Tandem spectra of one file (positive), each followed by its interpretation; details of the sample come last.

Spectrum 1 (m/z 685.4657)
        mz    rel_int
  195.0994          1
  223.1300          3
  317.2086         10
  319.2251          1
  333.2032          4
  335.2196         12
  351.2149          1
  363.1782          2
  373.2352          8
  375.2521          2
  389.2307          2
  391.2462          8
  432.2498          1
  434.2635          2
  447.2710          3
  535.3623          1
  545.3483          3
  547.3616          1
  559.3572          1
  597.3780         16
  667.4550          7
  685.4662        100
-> Losses from the precursor: H2O to 667.4550. Candidate ion formulas, none certain: C39H66NaO8+, score 0.72. The first would be C39H66O8 as [M+Na]+. Assuming C39H66NaO8+: assigned ions: 667.4550 C39H64NaO7+, 597.3780 C34H54NaO7+, 447.2710 C24H40NaO6+, 391.2462 C21H36NaO5+, 389.2307 C21H34NaO5+, 373.2352 C21H34NaO4+, 363.1782 C18H28NaO6+, 351.2149 C18H32NaO5+, 335.2196 C18H32NaO4+, 333.2032 C18H30NaO4+, 319.2251 C18H32NaO3+, 317.2086 C18H30NaO3+, 223.1300 C11H20NaO3+, 195.0994 C9H16NaO3+. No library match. Retention time: 486 s.

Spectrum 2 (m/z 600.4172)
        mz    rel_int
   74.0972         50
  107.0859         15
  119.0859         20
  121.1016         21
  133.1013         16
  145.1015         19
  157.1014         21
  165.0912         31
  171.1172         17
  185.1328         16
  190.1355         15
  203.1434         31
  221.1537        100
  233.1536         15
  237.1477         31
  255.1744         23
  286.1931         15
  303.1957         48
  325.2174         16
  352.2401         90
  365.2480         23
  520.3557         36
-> Low-mass fragments fit 171.1172 C13H15+, 157.1014 C12H13+, 145.1015 C11H13+, 133.1013 C10H13+, 121.1016 C9H13+, 119.0859 C9H11+, 107.0859 C8H11+, 74.0972 C4H12N+. No formula scored well. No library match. Retention time: 488 s.

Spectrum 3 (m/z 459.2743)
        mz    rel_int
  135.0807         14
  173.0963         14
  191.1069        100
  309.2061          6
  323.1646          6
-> [M+H]+ of C27H38O6, probably CCCCOCCOCC(O)COc1ccc(C(C)(C)c2ccc(OCC3CO3)cc2)cc1. Likely class: Benzene and substituted derivatives. Retention time: 484 s.
Peak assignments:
  m/z 309.2061 C18H29O4+
  m/z 191.1069 C12H15O2+
  m/z 173.0963 C12H13O+
  m/z 135.0807 C9H11O+
Structure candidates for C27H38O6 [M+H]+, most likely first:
  CCCCOCCOCC(O)COc1ccc(C(C)(C)c2ccc(OCC3CO3)cc2)cc1 0.70
  not listed 0.30

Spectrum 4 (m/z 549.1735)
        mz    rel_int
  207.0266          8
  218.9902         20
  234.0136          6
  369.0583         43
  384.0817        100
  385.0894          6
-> Likely formula C28H30O10 ([M+Na]+, ion C28H30NaO10+). Retention time: 489 s.
Peak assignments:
  m/z 385.0894 C18H18NaO8+
  m/z 384.0817 C18H17NaO8+•
  m/z 369.0583 C17H14NaO8+
  m/z 207.0266 C8H8NaO5+

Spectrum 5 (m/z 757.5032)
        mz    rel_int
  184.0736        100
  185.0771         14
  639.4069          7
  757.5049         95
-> Candidate ion formulas, none certain: C40H75N2O7P2+, score 0.16. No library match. Retention time: 481 s.

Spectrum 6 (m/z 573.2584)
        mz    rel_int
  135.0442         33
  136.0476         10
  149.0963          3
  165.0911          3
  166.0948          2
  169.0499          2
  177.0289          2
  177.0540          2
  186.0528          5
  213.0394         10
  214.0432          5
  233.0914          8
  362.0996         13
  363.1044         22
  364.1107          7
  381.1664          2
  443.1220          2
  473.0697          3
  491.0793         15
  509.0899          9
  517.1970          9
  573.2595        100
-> Tentative composition C29H43NaO8P+. Another ion of the same compound would help confirm this. Retention time: 484 s.

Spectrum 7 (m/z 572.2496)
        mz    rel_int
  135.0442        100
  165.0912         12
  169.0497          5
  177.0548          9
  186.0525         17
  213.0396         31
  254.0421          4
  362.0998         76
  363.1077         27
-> Tentative composition C30H38NO10+. Another ion of the same compound would help confirm this. Retention time: 488 s.
Peak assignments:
  m/z 363.1077 C18H19O8+
  m/z 362.0998 C18H18O8+•
  m/z 213.0396 C9H9O6+
  m/z 186.0525 C8H10O5+•
  m/z 177.0548 C10H9O3+
  m/z 169.0497 C8H9O4+
  m/z 165.0912 C10H13O2+
  m/z 135.0442 C8H7O2+

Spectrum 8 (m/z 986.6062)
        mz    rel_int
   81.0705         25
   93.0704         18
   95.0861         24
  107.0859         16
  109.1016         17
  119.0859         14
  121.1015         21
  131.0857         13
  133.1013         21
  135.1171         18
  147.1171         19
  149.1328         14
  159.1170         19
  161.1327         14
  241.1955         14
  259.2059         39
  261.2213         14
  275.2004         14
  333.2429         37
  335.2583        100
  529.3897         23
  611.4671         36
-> Low-mass fragments fit 161.1327 C12H17+, 159.1170 C12H15+, 149.1328 C11H17+, 147.1171 C11H15+, 135.1171 C10H15+, 133.1013 C10H13+, 131.0857 C10H11+, 121.1015 C9H13+, 119.0859 C9H11+, 109.1016 C8H13+, 107.0859 C8H11+, 95.0861 C7H11+, 93.0704 C7H9+, 81.0705 C6H9+. No formula scored well. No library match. Retention time: 487 s.

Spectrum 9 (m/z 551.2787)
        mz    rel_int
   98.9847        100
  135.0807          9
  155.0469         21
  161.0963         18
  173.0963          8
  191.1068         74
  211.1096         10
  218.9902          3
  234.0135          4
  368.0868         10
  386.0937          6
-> Likely formula C29H43O8P ([M+H]+, ion C29H44O8P+). Retention time: 486 s.
Peak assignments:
  m/z 211.1096 C8H20O4P+
  m/z 191.1068 C12H15O2+
  m/z 173.0963 C12H13O+
  m/z 161.0963 C11H13O+
  m/z 155.0469 C4H12O4P+
  m/z 135.0807 C9H11O+
  m/z 98.9847 H4O4P+
Structure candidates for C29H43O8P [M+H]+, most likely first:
  CCCCOP(=O)(OCCCC)OCC(O)COc1ccc(C(C)(C)c2ccc(OCC3CO3)cc2)cc1 (in silico) 0.20
  not listed 0.80

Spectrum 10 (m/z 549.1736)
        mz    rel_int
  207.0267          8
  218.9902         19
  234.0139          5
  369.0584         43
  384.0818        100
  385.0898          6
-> Likely formula C28H30O10 ([M+Na]+, ion C28H30NaO10+). Retention time: 487 s.
Peak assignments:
  m/z 385.0898 C18H18NaO8+
  m/z 384.0818 C18H17NaO8+•
  m/z 369.0584 C17H14NaO8+
  m/z 207.0267 C8H8NaO5+

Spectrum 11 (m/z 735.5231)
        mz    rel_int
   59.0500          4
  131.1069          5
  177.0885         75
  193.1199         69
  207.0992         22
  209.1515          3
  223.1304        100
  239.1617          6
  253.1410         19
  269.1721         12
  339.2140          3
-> Tentative composition C37H76NaO12+. Another ion of the same compound would help confirm this. Retention time: 482 s.
Peak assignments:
  m/z 269.1721 C13H26NaO4+
  m/z 239.1617 C12H24NaO3+
  m/z 131.1069 C7H15O2+

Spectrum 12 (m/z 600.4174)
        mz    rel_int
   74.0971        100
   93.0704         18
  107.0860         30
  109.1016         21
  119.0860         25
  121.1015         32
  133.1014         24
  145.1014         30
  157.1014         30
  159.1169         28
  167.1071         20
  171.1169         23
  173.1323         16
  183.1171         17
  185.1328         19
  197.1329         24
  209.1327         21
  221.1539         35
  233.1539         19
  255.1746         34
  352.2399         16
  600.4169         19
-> Low-mass fragments fit 173.1323 C13H17+, 171.1169 C13H15+, 159.1169 C12H15+, 157.1014 C12H13+, 145.1014 C11H13+, 133.1014 C10H13+, 121.1015 C9H13+, 119.0860 C9H11+, 109.1016 C8H13+, 107.0860 C8H11+, 93.0704 C7H9+, 74.0971 C4H12N+. Candidate ion formulas, none certain: C36H59NO4P+, score 0.22. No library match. Retention time: 485 s.

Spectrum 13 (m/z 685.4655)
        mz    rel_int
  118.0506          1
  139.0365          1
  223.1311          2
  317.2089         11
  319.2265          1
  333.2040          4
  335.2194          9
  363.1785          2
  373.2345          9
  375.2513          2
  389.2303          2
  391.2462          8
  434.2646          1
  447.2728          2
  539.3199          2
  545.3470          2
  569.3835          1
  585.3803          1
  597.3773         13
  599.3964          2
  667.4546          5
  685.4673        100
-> Losses from the precursor: H2O to 667.4546. Candidate ion formulas, none certain: C39H66NaO8+, score 0.82. The first would be C39H66O8 as [M+Na]+. Assuming C39H66NaO8+: fragment formulas: 667.4546 C39H64NaO7+, 597.3773 C34H54NaO7+, 585.3803 C33H54NaO7+, 569.3835 C33H54NaO6+, 391.2462 C21H36NaO5+, 389.2303 C21H34NaO5+, 375.2513 C21H36NaO4+, 373.2345 C21H34NaO4+, 363.1785 C18H28NaO6+, 335.2194 C18H32NaO4+, 333.2040 C18H30NaO4+, 317.2089 C18H30NaO3+, 223.1311 C11H20NaO3+, 139.0365 C5H8NaO3+. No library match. Retention time: 487 s.

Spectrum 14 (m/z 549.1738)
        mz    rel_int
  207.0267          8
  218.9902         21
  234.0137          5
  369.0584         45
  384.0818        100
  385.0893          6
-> Likely formula C28H30O10 ([M+Na]+, ion C28H30NaO10+). Retention time: 481 s.
Peak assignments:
  m/z 385.0893 C18H18NaO8+
  m/z 384.0818 C18H17NaO8+•
  m/z 369.0584 C17H14NaO8+
  m/z 207.0267 C8H8NaO5+

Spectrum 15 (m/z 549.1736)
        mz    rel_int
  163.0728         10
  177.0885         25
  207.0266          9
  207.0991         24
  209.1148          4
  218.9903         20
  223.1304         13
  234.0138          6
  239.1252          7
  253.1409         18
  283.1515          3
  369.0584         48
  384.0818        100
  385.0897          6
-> Likely formula C28H30O10 ([M+Na]+, ion C28H30NaO10+). Retention time: 482 s.
Peak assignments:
  m/z 385.0897 C18H18NaO8+
  m/z 384.0818 C18H17NaO8+•
  m/z 369.0584 C17H14NaO8+
  m/z 253.1409 C12H22NaO4+
  m/z 239.1252 C11H20NaO4+
  m/z 223.1304 C11H20NaO3+
  m/z 207.0991 C10H16NaO3+
  m/z 207.0266 C8H8NaO5+
  m/z 177.0885 C9H14NaO2+
  m/z 163.0728 C8H12NaO2+

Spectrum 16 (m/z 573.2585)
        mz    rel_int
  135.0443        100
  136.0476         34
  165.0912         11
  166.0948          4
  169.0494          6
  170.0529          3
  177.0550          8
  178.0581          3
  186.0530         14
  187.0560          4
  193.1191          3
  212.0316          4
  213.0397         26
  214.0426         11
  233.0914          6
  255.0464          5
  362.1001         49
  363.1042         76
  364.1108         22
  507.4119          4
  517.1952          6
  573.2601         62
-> Tentative composition C29H43NaO8P+. Another ion of the same compound would help confirm this. Retention time: 487 s.

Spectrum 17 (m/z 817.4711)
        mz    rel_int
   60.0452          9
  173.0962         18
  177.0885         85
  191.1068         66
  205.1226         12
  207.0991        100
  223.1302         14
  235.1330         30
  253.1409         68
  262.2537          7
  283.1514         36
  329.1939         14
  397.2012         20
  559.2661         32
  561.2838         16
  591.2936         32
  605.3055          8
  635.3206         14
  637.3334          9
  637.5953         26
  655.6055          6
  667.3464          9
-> Low-mass fragments fit 60.0452 C2H6NO+. No formula scored well. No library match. Retention time: 481 s.

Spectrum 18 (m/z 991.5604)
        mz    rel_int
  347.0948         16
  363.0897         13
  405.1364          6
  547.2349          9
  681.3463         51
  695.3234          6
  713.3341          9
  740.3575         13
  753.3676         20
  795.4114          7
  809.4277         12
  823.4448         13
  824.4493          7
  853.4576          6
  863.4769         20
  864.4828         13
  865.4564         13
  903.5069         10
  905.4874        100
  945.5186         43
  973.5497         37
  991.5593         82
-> Losses from the precursor: H2O to 973.5497, C2H6O to 945.5186. No formula scored well. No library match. Retention time: 488 s.

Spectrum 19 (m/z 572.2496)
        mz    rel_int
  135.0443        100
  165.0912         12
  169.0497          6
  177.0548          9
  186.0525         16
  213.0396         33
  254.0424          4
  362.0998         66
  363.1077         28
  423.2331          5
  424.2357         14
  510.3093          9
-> Candidate ion formulas, none certain: C30H38NO10+, score 0.71. Assuming C30H38NO10+: fragment formulas: 424.2357 C22H34NO7+, 363.1077 C18H19O8+, 213.0396 C9H9O6+, 177.0548 C10H9O3+, 169.0497 C8H9O4+, 165.0912 C10H13O2+, 135.0443 C8H7O2+. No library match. Retention time: 482 s.

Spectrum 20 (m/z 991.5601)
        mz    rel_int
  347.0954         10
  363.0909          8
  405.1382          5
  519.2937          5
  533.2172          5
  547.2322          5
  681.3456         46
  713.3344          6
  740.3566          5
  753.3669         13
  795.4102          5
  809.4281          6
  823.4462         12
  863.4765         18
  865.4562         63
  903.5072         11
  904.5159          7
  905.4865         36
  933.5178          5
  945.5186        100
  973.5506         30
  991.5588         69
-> Losses from the precursor: H2O to 973.5506, C2H6O to 945.5186. No formula scored well. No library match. Retention time: 489 s.

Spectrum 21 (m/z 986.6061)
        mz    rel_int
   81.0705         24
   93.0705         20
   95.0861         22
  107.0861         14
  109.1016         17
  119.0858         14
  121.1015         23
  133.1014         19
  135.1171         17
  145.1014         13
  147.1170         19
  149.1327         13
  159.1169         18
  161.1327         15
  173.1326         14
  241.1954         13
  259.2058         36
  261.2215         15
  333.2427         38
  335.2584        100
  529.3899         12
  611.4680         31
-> Low-mass fragments fit 173.1326 C13H17+, 161.1327 C12H17+, 159.1169 C12H15+, 149.1327 C11H17+, 147.1170 C11H15+, 145.1014 C11H13+, 135.1171 C10H15+, 133.1014 C10H13+, 121.1015 C9H13+, 119.0858 C9H11+, 109.1016 C8H13+, 107.0861 C8H11+, 95.0861 C7H11+, 93.0705 C7H9+, 81.0705 C6H9+. No formula scored well. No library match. Retention time: 488 s.

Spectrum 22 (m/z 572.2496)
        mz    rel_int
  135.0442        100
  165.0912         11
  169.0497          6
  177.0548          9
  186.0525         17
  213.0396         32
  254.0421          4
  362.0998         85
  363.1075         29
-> Tentative composition C30H38NO10+. Another ion of the same compound would help confirm this. Retention time: 486 s.
Peak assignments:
  m/z 363.1075 C18H19O8+
  m/z 362.0998 C18H18O8+•
  m/z 213.0396 C9H9O6+
  m/z 186.0525 C8H10O5+•
  m/z 177.0548 C10H9O3+
  m/z 169.0497 C8H9O4+
  m/z 165.0912 C10H13O2+
  m/z 135.0442 C8H7O2+

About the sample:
Organism: Mentha x piperita
Instrument: Orbitrap Fusion
Setting: botanical garden, adult live plants
Material: flower
Project: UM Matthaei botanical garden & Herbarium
